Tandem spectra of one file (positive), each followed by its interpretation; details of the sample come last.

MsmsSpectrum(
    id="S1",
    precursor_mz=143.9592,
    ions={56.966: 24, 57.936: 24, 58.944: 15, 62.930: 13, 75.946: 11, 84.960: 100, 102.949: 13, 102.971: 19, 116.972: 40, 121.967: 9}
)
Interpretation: Likely inorganic or metal-containing ion. RT = 0.8 min Collision energy 60.

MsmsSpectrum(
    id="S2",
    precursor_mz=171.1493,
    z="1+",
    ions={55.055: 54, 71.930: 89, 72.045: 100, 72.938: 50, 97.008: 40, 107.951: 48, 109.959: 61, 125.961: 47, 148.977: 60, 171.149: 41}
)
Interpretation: Best ion formula, uncertain: C9H19N2O+. Some main peaks are unassigned, so the spectrum may be mixed. RT = 1.1 min Collision energy 60.

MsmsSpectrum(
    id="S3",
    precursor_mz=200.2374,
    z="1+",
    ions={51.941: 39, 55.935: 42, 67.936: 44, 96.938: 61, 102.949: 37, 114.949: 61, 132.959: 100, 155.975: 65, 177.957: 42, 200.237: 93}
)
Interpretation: Best ion formula, uncertain: C13H30N+. The call may need more than this one scan. Some main peaks are unassigned, so the spectrum may be mixed. The spectrum may be mixed. RT = 0.3 min Collision energy 60.

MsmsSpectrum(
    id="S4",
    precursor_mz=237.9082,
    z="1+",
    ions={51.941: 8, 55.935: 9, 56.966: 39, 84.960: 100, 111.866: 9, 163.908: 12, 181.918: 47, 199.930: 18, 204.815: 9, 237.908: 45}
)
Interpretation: Likely inorganic or metal-containing ion. RT = 0.5 min Collision energy 60.

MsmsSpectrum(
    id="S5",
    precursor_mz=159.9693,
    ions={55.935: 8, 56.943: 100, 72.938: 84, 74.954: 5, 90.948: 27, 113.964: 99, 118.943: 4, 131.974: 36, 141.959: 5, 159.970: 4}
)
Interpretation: Likely inorganic or metal-containing ion. RT = 1.1 min Collision energy 60.

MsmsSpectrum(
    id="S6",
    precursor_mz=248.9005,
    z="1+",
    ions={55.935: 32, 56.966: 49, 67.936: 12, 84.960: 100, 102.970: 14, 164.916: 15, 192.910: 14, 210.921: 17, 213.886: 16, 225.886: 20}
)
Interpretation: Likely inorganic or metal-containing ion. RT = 0.3 min Collision energy 60.

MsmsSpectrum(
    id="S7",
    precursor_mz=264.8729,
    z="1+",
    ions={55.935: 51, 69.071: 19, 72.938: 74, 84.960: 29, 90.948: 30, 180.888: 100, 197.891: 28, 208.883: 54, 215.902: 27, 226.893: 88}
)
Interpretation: Likely inorganic or metal-containing ion. RT = 1.0 min Collision energy 60.

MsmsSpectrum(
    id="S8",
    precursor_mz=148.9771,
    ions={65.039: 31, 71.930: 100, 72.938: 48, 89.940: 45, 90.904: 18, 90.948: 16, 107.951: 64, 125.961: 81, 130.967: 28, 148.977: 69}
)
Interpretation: Likely inorganic or metal-containing ion. The spectrum may be mixed. RT = 1.0 min Collision energy 60.

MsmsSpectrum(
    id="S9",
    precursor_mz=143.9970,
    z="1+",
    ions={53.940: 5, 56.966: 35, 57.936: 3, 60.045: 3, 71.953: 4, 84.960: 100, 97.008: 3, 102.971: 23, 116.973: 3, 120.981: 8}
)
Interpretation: Likely inorganic or metal-containing ion. RT = 0.0 min Collision energy 60.

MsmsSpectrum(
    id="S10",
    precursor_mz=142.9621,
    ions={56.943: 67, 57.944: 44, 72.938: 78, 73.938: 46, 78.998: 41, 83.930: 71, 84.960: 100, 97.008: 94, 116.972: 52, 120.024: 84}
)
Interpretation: Likely inorganic or metal-containing ion. The spectrum may be mixed. RT = 0.8 min Collision energy 60.

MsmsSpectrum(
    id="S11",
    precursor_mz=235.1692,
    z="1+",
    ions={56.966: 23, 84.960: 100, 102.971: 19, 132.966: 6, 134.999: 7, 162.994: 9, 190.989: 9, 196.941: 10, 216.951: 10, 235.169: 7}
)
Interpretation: Composition C15H23O2+; not identified further. A better scan would help confirm this. Some main peaks are unassigned, so the spectrum may be mixed. The spectrum may be mixed. RT = 1.1 min Collision energy 60.

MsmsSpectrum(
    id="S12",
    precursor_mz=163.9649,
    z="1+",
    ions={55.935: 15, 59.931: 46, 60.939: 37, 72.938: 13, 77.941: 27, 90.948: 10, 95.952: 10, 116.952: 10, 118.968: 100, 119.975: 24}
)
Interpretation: Likely inorganic or metal-containing ion. RT = 0.8 min Collision energy 60.

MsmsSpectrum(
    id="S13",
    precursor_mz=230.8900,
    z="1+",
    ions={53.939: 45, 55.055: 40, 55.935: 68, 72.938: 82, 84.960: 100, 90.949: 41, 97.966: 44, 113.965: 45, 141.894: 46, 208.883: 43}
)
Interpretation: Likely inorganic or metal-containing ion. RT = 0.2 min Collision energy 60.

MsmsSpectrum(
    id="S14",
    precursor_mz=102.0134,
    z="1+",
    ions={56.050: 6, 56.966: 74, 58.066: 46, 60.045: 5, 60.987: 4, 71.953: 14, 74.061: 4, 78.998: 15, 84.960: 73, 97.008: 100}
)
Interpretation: Likely inorganic or metal-containing ion. RT = 0.8 min Collision energy 60.

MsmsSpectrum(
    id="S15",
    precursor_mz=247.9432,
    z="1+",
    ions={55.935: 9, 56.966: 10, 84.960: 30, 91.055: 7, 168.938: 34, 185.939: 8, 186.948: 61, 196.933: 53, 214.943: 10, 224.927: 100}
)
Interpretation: Likely inorganic or metal-containing ion. RT = 0.6 min Collision energy 60.

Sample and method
Organism: Rattus norvegicus
Mass spectrometer: Thermo Q Exactive Orbitrap
Run details: time: 2 weeks; treatment: Rhododendron molle extract; health: CCl4-induced liver fibrosis; dose: 0.07875 g/kg body weight; material: feces; sample source: RM
Title: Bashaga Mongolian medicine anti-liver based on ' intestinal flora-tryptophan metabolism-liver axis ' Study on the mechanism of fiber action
